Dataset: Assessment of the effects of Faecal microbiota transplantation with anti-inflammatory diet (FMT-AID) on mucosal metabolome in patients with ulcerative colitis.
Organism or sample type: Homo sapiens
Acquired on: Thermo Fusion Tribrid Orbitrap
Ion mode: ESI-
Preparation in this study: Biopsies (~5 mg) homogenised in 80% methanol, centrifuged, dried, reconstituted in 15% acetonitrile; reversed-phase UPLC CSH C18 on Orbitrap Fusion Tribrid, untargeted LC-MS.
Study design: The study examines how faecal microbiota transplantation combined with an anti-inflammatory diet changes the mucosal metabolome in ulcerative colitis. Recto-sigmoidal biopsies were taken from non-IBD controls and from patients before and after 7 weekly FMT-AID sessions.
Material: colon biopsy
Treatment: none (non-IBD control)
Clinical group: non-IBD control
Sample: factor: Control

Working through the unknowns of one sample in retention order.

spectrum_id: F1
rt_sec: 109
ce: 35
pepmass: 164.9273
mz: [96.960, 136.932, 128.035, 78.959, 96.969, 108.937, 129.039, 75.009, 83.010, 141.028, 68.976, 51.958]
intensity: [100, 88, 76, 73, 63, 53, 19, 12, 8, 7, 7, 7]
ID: Likely inorganic or metal-containing ion. (p = 0.80) The spectrum may be mixed.

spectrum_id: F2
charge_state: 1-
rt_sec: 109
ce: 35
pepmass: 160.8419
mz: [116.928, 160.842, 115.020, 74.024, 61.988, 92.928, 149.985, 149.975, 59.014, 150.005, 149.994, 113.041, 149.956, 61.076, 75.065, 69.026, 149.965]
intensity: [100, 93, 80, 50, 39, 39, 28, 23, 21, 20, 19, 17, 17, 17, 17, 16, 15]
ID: No confident match or formula.

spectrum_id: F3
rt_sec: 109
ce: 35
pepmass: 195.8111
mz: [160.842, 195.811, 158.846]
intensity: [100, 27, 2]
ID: Likely inorganic or metal-containing ion. This scan alone may not settle the call. (p = 0.78)
